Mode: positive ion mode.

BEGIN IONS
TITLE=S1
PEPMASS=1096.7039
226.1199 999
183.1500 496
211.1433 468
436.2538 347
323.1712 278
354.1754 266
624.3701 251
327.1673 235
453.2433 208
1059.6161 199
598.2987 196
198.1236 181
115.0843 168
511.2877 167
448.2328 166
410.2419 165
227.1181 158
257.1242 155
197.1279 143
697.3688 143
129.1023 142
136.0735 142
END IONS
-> Fragments with one fitting formula: 129.1023 C6H13N2O+. Elutes at 5.0 min.

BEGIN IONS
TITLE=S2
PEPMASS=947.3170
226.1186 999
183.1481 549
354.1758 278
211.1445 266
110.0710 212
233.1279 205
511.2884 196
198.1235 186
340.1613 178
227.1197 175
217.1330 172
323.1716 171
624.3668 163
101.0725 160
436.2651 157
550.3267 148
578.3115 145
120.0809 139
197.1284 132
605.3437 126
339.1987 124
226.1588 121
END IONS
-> Fragments with one fitting formula: 120.0809 C8H10N+, 110.0710 C5H8N3+. Often a marker: 110.0710 (histidine immonium); isomers are possible. Elutes at 5.2 min.

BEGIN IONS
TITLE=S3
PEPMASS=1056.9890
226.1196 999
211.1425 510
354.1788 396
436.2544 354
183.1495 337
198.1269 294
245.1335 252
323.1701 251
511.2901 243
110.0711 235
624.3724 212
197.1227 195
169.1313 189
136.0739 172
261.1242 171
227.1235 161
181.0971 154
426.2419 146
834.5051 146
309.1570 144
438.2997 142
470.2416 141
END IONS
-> Fragments with one fitting formula: 110.0711 C5H8N3+. Often a marker: 110.0711 (histidine immonium); isomers are possible. Elutes at 5.2 min.

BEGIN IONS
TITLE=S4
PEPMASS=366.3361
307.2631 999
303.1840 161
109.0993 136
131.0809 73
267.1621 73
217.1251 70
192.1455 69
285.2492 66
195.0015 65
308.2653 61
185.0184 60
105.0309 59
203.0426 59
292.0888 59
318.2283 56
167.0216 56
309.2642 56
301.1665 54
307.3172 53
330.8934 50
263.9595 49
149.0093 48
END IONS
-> Ion formula probably C23H44NO2+. Confidence 0.76. Elutes at 7.2 min.
Peak formulas, by exact mass: m/z 307.2631 C20H35O2+ (C3H9N lost)

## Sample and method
Organism: Homo sapiens
Acquired on: maXis
Study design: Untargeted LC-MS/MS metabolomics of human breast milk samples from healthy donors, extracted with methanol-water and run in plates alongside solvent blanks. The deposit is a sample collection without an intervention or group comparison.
Material: breast milk
Clinical group: healthy
Method: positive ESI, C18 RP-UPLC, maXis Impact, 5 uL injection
Extract: methanol-water (4:1)
MassIVE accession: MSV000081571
